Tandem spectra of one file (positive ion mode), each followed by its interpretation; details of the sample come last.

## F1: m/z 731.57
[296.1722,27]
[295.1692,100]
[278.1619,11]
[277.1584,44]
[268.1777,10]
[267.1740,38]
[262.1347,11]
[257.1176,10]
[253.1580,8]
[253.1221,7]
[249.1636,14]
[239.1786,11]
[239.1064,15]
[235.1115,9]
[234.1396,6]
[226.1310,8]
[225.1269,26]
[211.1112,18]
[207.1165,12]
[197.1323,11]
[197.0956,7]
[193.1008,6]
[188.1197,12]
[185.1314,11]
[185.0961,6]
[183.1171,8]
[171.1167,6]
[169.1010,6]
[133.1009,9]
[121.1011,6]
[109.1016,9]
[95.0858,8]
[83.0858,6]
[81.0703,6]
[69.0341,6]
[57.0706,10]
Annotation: Low-mass fragments fit 171.1167 C13H15+, 169.1010 C13H13+, 133.1009 C10H13+, 109.1016 C8H13+, 95.0858 C7H11+, 83.0858 C6H11+, 81.0703 C6H9+, 69.0341 C4H5O+, 57.0706 C4H9+. Formula: undetermined. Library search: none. It comes off at 557 s.

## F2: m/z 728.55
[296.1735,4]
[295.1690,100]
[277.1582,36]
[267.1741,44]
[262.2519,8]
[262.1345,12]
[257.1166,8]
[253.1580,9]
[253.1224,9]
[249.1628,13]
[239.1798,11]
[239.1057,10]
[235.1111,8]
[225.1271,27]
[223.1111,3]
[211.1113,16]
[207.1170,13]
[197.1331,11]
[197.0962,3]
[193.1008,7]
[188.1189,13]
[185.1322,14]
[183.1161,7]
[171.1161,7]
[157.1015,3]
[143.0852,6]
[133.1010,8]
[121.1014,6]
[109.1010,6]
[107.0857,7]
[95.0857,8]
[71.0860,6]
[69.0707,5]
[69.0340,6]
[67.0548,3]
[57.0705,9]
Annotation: Low-mass fragments fit 143.0852 C11H11+, 133.1010 C10H13+, 109.1010 C8H13+, 107.0857 C8H11+, 95.0857 C7H11+, 71.0860 C5H11+, 69.0340 C4H5O+, 57.0705 C4H9+. Formula: undetermined. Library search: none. It comes off at 557 s.

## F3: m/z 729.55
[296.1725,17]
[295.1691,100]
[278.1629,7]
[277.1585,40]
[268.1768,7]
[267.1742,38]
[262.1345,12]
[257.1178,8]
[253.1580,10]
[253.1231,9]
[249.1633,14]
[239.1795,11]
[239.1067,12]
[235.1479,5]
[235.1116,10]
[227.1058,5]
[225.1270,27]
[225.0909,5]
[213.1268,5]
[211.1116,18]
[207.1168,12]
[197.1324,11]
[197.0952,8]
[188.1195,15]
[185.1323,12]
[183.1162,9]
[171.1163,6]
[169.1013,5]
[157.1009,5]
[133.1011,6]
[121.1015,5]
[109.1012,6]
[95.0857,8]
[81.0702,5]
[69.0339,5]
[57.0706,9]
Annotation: Low-mass fragments fit 133.1011 C10H13+, 109.1012 C8H13+, 95.0857 C7H11+, 81.0702 C6H9+, 69.0339 C4H5O+, 57.0706 C4H9+. Formula: undetermined. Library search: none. It comes off at 557 s.

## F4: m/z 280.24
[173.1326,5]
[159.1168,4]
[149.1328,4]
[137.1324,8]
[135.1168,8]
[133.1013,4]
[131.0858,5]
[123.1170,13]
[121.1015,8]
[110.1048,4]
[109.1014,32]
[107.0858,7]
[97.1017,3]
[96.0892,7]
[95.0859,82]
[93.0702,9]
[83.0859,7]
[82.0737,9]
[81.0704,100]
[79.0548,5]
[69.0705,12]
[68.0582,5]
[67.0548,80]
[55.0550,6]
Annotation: Low-mass fragments fit 137.1324 C10H17+, 135.1168 C10H15+, 123.1170 C9H15+, 109.1014 C8H13+, 107.0858 C8H11+, 95.0859 C7H11+, 93.0702 C7H9+, 83.0859 C6H11+, 81.0704 C6H9+, 69.0705 C5H9+, 67.0548 C5H7+, 55.0550 C4H7+. Formula: undetermined. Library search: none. It comes off at 566 s.

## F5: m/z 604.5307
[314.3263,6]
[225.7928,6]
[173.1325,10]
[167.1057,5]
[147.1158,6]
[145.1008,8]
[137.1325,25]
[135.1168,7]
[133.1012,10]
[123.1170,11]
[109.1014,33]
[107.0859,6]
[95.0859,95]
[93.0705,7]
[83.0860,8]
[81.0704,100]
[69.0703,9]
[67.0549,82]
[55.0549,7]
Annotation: Low-mass fragments fit 173.1325 C13H17+, 145.1008 C11H13+, 137.1325 C10H17+, 135.1168 C10H15+, 133.1012 C10H13+, 123.1170 C9H15+, 109.1014 C8H13+, 107.0859 C8H11+, 95.0859 C7H11+, 93.0705 C7H9+, 83.0860 C6H11+, 81.0704 C6H9+, 69.0703 C5H9+, 67.0549 C5H7+, 55.0549 C4H7+. Formula: undetermined. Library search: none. It comes off at 567 s.

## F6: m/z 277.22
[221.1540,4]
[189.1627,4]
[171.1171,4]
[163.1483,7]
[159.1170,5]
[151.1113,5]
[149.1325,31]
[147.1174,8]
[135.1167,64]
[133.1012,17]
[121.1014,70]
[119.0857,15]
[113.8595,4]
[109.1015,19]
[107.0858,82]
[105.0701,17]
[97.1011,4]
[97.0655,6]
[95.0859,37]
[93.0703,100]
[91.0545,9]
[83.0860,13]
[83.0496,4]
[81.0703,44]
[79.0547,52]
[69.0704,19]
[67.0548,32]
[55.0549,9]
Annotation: Low-mass fragments fit 69.0704 C5H9+, 67.0548 C5H7+, 55.0549 C4H7+. Formula: undetermined. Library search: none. It comes off at 570 s.

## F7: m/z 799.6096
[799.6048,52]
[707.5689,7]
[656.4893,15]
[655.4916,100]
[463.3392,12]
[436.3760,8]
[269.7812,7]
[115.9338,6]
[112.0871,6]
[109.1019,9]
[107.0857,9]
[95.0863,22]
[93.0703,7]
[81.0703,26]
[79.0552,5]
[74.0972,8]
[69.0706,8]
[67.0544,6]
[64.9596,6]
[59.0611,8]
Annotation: Low-mass fragments fit 112.0871 C5H10N3+, 109.1019 C8H13+, 107.0857 C8H11+, 95.0863 C7H11+, 93.0703 C7H9+, 81.0703 C6H9+, 74.0972 C4H12N+, 69.0706 C5H9+, 67.0544 C5H7+, 59.0611 C2H7N2+. Formula: undetermined. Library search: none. It comes off at 573 s.

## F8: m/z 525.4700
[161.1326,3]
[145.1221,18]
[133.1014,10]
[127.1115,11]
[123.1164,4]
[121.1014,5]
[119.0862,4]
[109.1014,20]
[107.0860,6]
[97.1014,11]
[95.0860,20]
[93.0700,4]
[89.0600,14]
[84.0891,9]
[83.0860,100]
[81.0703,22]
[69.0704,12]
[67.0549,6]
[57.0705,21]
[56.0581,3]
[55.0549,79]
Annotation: Low-mass fragments fit 133.1014 C10H13+, 109.1014 C8H13+, 107.0860 C8H11+, 97.1014 C7H13+, 95.0860 C7H11+, 89.0600 C4H9O2+, 83.0860 C6H11+, 81.0703 C6H9+, 69.0704 C5H9+, 67.0549 C5H7+, 57.0705 C4H9+, 55.0549 C4H7+. Formula: undetermined. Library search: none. It comes off at 576 s.

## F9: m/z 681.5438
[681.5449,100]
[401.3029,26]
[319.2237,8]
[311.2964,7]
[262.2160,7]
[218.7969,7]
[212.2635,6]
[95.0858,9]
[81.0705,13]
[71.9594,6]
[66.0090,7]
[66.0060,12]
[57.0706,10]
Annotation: Low-mass fragments fit 95.0858 C7H11+, 81.0705 C6H9+, 57.0706 C4H9+. Formula: undetermined. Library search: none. It comes off at 588 s.

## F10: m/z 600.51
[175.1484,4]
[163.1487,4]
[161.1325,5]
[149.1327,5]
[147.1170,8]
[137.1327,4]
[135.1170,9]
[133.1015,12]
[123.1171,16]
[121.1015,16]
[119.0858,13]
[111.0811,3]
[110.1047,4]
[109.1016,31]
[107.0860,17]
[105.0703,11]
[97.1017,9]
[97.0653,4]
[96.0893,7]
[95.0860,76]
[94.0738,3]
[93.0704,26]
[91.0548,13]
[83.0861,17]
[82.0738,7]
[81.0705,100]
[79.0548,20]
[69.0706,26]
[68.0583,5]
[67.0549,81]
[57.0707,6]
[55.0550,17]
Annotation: Low-mass fragments fit 161.1325 C12H17+, 147.1170 C11H15+, 135.1170 C10H15+, 133.1015 C10H13+, 123.1171 C9H15+, 119.0858 C9H11+, 109.1016 C8H13+, 107.0860 C8H11+, 105.0703 C8H9+, 97.1017 C7H13+, 95.0860 C7H11+, 93.0704 C7H9+, 91.0548 C7H7+, 83.0861 C6H11+, 81.0705 C6H9+, 79.0548 C6H7+, 69.0706 C5H9+, 67.0549 C5H7+, 57.0707 C4H9+, 55.0550 C4H7+. Formula: undetermined. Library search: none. It comes off at 593 s.

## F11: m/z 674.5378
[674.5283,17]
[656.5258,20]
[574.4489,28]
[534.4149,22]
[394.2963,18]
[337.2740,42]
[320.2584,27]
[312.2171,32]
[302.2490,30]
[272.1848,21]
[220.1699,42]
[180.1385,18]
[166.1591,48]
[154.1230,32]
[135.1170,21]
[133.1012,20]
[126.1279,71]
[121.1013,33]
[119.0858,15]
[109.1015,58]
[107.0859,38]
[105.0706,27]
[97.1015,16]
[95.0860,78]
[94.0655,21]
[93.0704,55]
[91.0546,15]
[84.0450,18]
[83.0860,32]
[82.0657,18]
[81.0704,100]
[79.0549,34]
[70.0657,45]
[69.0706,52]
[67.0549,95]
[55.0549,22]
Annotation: Low-mass fragments fit 166.1591 C11H20N+, 154.1230 C9H16NO+, 135.1170 C10H15+, 133.1012 C10H13+, 126.1279 C8H16N+, 119.0858 C9H11+, 109.1015 C8H13+, 107.0859 C8H11+, 105.0706 C8H9+, 97.1015 C7H13+, 95.0860 C7H11+, 94.0655 C6H8N+, 93.0704 C7H9+, 91.0546 C7H7+, 84.0450 C4H6NO+, 83.0860 C6H11+, 82.0657 C5H8N+, 81.0704 C6H9+, 79.0549 C6H7+, 70.0657 C4H8N+, 69.0706 C5H9+, 67.0549 C5H7+, 55.0549 C4H7+. Commonly read as 91.0546 (benzyl or tropylium), 84.0450 (glutamate or glutamine fragment), 70.0657 (proline immonium), though other structures fit. Formula: undetermined. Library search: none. It comes off at 593 s.

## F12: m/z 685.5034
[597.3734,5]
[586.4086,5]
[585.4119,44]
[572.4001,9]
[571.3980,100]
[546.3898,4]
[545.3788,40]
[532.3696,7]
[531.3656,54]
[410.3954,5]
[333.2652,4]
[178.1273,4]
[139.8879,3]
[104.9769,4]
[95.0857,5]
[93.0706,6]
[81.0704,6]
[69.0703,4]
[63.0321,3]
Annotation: Low-mass fragments fit 93.0706 C7H9+, 81.0704 C6H9+. Formula: undetermined. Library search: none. It comes off at 593 s.

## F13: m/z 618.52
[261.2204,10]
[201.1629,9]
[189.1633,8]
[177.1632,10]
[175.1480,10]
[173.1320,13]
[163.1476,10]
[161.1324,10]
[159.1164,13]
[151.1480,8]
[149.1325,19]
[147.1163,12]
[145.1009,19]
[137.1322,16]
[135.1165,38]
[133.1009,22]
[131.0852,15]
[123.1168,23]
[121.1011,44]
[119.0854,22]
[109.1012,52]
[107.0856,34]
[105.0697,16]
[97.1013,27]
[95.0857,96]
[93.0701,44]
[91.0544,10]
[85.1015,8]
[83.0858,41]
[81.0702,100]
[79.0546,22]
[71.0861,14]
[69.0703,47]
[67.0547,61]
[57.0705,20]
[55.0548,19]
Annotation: Low-mass fragments fit 161.1324 C12H17+, 151.1480 C11H19+, 149.1325 C11H17+, 145.1009 C11H13+, 137.1322 C10H17+, 135.1165 C10H15+, 133.1009 C10H13+, 131.0852 C10H11+, 123.1168 C9H15+, 119.0854 C9H11+, 109.1012 C8H13+, 107.0856 C8H11+, 105.0697 C8H9+, 97.1013 C7H13+, 95.0857 C7H11+, 93.0701 C7H9+, 91.0544 C7H7+, 85.1015 C6H13+, 83.0858 C6H11+, 81.0702 C6H9+, 79.0546 C6H7+, 71.0861 C5H11+, 69.0703 C5H9+, 67.0547 C5H7+, 57.0705 C4H9+, 55.0548 C4H7+. Formula: undetermined. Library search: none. It comes off at 594 s.

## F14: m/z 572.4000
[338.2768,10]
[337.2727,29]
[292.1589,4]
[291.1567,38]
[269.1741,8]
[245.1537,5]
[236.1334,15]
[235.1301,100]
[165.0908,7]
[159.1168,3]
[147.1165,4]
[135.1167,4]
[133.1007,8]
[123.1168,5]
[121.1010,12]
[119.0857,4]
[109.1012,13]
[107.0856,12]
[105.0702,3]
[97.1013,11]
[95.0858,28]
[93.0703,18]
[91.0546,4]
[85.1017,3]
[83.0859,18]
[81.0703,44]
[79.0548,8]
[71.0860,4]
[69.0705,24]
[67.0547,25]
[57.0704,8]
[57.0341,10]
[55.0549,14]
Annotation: Ion formula probably C33H56NaO6+. It comes off at 599 s.

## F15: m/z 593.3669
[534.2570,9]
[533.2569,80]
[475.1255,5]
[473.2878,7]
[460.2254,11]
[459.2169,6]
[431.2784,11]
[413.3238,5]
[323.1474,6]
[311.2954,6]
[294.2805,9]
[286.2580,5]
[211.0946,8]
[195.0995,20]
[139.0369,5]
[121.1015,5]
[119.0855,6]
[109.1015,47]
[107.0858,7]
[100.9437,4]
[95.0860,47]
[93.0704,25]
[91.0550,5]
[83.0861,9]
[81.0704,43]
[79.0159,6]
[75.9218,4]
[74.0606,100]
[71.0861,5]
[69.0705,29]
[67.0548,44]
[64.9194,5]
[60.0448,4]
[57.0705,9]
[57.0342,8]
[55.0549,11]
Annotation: Low-mass fragments fit 119.0855 C9H11+, 109.1015 C8H13+, 107.0858 C8H11+, 95.0860 C7H11+, 93.0704 C7H9+, 91.0550 C7H7+, 83.0861 C6H11+, 81.0704 C6H9+, 74.0606 C3H8NO+, 71.0861 C5H11+, 69.0705 C5H9+, 67.0548 C5H7+, 57.0705 C4H9+, 57.0342 C3H5O+, 55.0549 C4H7+. Formula: undetermined. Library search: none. It comes off at 600 s.

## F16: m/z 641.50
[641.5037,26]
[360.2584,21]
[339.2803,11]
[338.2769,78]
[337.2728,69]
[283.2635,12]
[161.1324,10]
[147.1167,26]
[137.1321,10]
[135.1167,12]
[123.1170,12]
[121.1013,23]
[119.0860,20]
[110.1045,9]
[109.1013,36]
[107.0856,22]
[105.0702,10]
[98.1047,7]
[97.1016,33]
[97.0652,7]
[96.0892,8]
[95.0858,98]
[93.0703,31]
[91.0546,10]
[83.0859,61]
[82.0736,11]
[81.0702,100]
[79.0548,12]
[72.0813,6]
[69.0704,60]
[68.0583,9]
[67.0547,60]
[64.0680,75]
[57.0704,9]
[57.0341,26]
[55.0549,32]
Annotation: Low-mass fragments fit 161.1324 C12H17+, 147.1167 C11H15+, 137.1321 C10H17+, 135.1167 C10H15+, 123.1170 C9H15+, 119.0860 C9H11+, 109.1013 C8H13+, 107.0856 C8H11+, 105.0702 C8H9+, 97.1016 C7H13+, 97.0652 C6H9O+, 95.0858 C7H11+, 93.0703 C7H9+, 91.0546 C7H7+, 83.0859 C6H11+, 81.0702 C6H9+, 79.0548 C6H7+, 72.0813 C4H10N+, 69.0704 C5H9+, 67.0547 C5H7+, 57.0704 C4H9+, 57.0341 C3H5O+, 55.0549 C4H7+. Formula: undetermined. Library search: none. It comes off at 600 s.

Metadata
Organism or sample type: Euphorbiaceae
Acquired on: Q-Exactive Plus
Preparation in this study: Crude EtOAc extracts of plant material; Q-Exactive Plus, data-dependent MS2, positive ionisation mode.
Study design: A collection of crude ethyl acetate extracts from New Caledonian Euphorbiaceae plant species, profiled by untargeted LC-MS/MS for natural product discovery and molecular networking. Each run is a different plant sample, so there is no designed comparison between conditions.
Method: Q-Exactive Plus, ddMS2, positive mode
Material: plant crude extract
Extract: ethyl acetate
Setting: New Caledonia
Study: New Caledonian Euphorbiaceae part1
Tags: euphorbiaceae, new-caledonia
MassIVE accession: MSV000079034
